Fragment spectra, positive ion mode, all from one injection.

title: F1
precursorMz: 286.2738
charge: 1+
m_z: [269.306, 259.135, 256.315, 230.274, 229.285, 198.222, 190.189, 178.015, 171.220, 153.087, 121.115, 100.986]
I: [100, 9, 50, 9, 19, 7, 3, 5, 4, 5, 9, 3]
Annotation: Ion formula probably C17H36NO2+. Much of the strong signal is not assigned to this ion. RT = 21.6 min

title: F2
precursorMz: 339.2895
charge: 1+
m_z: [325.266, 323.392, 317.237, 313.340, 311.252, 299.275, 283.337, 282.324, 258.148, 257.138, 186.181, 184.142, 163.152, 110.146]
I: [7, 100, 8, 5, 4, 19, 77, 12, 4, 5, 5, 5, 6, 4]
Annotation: Ion formula probably C21H39O3+. A better scan would help confirm this. Much of the strong signal is not assigned to this ion. RT = 21.7 min

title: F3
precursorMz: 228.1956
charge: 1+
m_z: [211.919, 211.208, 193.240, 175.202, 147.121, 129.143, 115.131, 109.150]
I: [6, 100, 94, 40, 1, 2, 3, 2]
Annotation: The ion is C13H26NO2+. Much of the strong signal is not assigned to this ion. RT = 21.6 min

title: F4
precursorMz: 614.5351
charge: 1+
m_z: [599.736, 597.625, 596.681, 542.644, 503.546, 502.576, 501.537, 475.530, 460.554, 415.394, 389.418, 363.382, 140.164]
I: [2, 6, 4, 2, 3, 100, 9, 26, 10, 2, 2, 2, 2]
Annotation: Reads as inorganic or metal-containing ion. A better scan would help confirm this. Confidence 0.55. RT = 22.1 min

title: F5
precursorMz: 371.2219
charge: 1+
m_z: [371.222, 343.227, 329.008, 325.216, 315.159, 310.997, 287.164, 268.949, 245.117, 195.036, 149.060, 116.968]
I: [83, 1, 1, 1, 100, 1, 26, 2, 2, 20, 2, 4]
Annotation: Ion formula probably C23H31O4+. Confidence 0.57. RT = 21.5 min.
Annotated peaks: 287.164 = C18H23O3+ loss of C5H8O | 315.159 = C19H23O4+ loss of C4H8 | 371.222 = precursor

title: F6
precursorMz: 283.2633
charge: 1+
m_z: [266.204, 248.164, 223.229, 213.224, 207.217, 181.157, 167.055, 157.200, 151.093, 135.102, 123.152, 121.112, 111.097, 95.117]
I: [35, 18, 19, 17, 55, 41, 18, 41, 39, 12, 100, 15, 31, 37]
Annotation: The ion is C18H35O2+. A better scan would help confirm this. Much of the strong signal is not assigned to this ion. RT = 21.5 min

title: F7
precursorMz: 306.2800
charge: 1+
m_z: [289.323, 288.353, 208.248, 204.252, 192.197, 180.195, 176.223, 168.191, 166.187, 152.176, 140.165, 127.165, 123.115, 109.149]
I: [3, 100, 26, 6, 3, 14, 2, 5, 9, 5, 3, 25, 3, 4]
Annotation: The ion is C20H36NO+. A better scan would help confirm this. Much of the strong signal is not assigned to this ion. RT = 22.0 min

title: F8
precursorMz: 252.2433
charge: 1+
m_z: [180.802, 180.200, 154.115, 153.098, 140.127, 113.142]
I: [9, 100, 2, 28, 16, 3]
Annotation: The ion is C15H30N3+. A better scan would help confirm this. Much of the strong signal is not assigned to this ion. RT = 21.3 min

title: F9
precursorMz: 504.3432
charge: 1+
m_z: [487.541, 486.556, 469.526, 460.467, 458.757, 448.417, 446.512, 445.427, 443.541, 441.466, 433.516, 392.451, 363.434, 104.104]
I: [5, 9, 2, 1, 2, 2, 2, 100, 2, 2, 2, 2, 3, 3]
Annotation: Ion formula probably C24H52NNaO6P+. A better scan would help confirm this. Much of the strong signal is not assigned to this ion. RT = 22.2 min

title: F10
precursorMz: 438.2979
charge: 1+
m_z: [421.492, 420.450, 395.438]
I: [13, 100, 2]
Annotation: The ion is C21H45NO6P+. A better scan would help confirm this. Much of the strong signal is not assigned to this ion. RT = 22.3 min

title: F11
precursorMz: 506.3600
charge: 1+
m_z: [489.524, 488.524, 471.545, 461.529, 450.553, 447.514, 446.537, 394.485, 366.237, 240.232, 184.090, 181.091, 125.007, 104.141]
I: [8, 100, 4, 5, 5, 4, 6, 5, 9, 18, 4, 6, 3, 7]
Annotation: Ion formula probably C26H53NO6P+. RT = 22.5 min

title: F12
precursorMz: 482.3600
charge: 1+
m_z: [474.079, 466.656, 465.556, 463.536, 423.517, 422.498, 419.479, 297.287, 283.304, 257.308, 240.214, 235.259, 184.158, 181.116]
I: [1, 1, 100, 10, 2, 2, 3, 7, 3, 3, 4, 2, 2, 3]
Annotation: The ion is C24H53NO6P+. A better scan would help confirm this. RT = 21.9 min

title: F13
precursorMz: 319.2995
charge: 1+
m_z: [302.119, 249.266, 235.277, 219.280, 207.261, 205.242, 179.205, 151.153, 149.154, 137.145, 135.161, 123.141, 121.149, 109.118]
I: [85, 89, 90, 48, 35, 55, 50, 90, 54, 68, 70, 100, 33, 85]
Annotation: The ion is C22H39O+. A better scan would help confirm this. Much of the strong signal is not assigned to this ion. RT = 21.4 min

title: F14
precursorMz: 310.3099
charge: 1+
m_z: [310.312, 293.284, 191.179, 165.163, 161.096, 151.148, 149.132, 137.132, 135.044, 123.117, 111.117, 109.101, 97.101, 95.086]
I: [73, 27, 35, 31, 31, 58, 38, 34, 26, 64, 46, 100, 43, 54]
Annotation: Ion formula probably C20H40NO+. Confidence 0.55. RT = 21.6 min.
Annotated peaks: 95.086 = C7H11+ | 97.101 = C7H13+ | 109.101 = C8H13+ | 111.117 = C8H15+ | 123.117 = C9H15+ | 137.132 = C10H17+ | 149.132 = C11H17+ | 151.148 = C11H19+ | 165.163 = C12H21+ | 293.284 = C20H37O+ loss of NH3 | 310.312 = precursor

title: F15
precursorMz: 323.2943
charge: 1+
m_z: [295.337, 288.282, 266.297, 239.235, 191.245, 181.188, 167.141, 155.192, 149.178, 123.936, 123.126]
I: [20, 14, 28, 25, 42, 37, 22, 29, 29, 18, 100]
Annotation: Ion formula probably C21H39O2+. A better scan would help confirm this. Much of the strong signal is not assigned to this ion. RT = 21.7 min

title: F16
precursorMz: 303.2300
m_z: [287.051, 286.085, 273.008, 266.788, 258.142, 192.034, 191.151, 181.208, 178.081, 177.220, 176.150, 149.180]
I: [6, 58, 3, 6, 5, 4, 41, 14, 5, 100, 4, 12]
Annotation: Ion formula probably C20H31O2+. A better scan would help confirm this. Much of the strong signal is not assigned to this ion. RT = 22.0 min

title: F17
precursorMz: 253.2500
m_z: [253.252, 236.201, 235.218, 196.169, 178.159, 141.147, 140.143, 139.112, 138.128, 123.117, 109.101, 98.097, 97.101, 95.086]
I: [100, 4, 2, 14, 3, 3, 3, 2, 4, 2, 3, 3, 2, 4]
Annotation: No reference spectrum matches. No confident formula. RT = 22.3 min

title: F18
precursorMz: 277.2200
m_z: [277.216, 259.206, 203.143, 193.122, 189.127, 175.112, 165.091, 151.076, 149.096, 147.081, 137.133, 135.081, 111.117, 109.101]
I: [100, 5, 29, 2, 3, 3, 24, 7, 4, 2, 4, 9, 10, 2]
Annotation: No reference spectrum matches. No confident formula. RT = 22.2 min

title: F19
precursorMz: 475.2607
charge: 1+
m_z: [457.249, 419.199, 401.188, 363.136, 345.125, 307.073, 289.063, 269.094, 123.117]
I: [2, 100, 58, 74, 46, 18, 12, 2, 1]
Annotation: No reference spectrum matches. Formula candidates: C27H40O5P+ (100% of fragment height); C26H39N2O4S+ (97% of fragment height). Losses from the precursor: C4H8 to 419.199. RT = 21.8 min

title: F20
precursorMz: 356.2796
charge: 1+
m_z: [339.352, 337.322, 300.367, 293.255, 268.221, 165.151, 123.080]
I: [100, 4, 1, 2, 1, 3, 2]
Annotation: Ion formula probably C20H38NO4+. A better scan would help confirm this. Much of the strong signal is not assigned to this ion. RT = 21.9 min

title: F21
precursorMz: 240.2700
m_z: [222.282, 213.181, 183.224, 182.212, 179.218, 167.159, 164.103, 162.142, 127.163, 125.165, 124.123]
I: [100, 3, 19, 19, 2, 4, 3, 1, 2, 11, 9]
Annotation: Ion formula probably C16H34N+. A better scan would help confirm this. Much of the strong signal is not assigned to this ion. RT = 22.1 min

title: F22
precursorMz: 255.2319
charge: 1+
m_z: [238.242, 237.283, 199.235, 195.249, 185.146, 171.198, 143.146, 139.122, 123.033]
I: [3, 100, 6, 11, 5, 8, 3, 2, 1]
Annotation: Ion formula probably C16H31O2+. A better scan would help confirm this. Much of the strong signal is not assigned to this ion. RT = 22.2 min

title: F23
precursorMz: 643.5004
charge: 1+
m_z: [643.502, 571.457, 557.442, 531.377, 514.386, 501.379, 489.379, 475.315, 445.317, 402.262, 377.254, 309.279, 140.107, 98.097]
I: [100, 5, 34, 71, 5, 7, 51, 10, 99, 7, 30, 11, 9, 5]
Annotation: Reads as inorganic or metal-containing ion. A better scan would help confirm this. Confidence 0.78. RT = 22.3 min

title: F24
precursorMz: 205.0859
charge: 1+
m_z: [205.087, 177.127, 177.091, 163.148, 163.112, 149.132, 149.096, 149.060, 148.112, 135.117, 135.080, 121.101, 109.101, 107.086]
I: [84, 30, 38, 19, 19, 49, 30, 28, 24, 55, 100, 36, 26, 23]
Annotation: The ion is C12H13O3+. RT = 21.9 min

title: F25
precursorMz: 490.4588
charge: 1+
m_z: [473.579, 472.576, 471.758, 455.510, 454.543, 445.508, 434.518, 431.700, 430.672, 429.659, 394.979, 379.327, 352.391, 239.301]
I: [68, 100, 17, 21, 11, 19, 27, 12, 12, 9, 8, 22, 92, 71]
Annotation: Ion formula probably C28H56N7+. A better scan would help confirm this. Much of the strong signal is not assigned to this ion. RT = 21.3 min

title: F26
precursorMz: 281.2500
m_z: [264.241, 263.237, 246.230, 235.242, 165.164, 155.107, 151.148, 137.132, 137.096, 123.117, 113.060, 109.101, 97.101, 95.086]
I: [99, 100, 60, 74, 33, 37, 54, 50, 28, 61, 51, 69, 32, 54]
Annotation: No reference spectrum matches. No confident formula. RT = 22.4 min

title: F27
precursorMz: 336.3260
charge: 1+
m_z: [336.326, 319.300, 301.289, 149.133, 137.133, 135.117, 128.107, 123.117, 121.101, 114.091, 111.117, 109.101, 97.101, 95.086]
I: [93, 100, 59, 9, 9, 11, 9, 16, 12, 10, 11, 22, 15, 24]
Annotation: A weak lead: FA 22:2 amide, C22H41NO, [M+H]+. Confidence 0.81. RT = 21.3 min.
Annotated peaks: 95.086 = C7H11+ | 97.101 = C7H13+ | 109.101 = C8H13+ | 111.117 = C8H15+ | 114.091 = C6H12NO+ | 121.101 = C9H13+ | 123.117 = C9H15+ | 128.107 = C7H14NO+ | 135.117 = C10H15+ | 137.133 = C10H17+ | 149.133 = C11H17+ | 301.289 = C22H37+ loss of H2O + NH3 | 319.300 = C22H39O+ loss of NH3 | 336.326 = precursor

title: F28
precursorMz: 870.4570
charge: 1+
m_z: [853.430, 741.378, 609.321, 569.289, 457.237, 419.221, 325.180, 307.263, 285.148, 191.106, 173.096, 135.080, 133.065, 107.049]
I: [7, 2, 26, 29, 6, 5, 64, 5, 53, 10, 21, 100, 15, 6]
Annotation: Likely formula C54H60O9 ([M+NH4]+, ion C54H64NO9+). Likely class: Benzene and substituted derivatives. Confidence 0.82. RT = 21.9 min.
Chance of each structure for C54H60O9 [M+NH4]+: CC1(C)c2ccc(cc2)OCC(O)COc2ccc(cc2)C(C)(C)c2ccc(cc2)OCC(O)COc2ccc(cc2)C(C)(C)c2ccc(cc2)OCC(O)COc2ccc1cc2 (0.16) | CC(C)(c1ccc(O)cc1)c1ccc(OCC(O)COc2ccc(C(C)(C)c3ccc(OCC(O)COc4ccc(C(C)(C)c5ccc(OCC6CO6)cc5)cc4)cc3)cc2)cc1 (in silico) (0.06) | C=C(C)c1ccccc1OCC(O)COc1ccc(C(C)(C)c2ccc(OCC(O)COc3ccc(C(C)(C)c4ccc(OCC(O)COc5ccccc5)cc4)cc3)cc2)cc1 (in silico) (0.03) | not listed (0.75)
Annotated peaks: 107.049 = C7H7O+ | 133.065 = C9H9O+ | 135.080 = C9H11O+ | 173.096 = C12H13O+ | 191.106 = C12H15O2+ | 285.148 = C18H21O3+ | 307.263 = C20H35O2+ | 325.180 = C21H25O3+ | 419.221 = C27H31O4+ | 457.237 = C30H33O4+ | 569.289 = C36H41O6+ | 609.321 = C39H45O6+ | 853.430 = C54H61O9+ loss of NH3

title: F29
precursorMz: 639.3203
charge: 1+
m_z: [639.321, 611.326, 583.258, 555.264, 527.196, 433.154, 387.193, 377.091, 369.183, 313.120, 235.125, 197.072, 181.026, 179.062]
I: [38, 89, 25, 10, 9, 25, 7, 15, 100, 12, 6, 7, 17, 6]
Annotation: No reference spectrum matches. No confident formula. Losses from the precursor: CO to 611.326, C4H8 to 583.258. RT = 21.3 min

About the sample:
Species: Homo sapiens
Acquired on: LTQ Orbitrap Velos
This injection: treatment: mock infection; time: 24 h; method: lipidomics LC-MS/MS positive mode, HSS T3 column, LTQ Orbitrap Velos; material: primary human airway epithelial cells
Project: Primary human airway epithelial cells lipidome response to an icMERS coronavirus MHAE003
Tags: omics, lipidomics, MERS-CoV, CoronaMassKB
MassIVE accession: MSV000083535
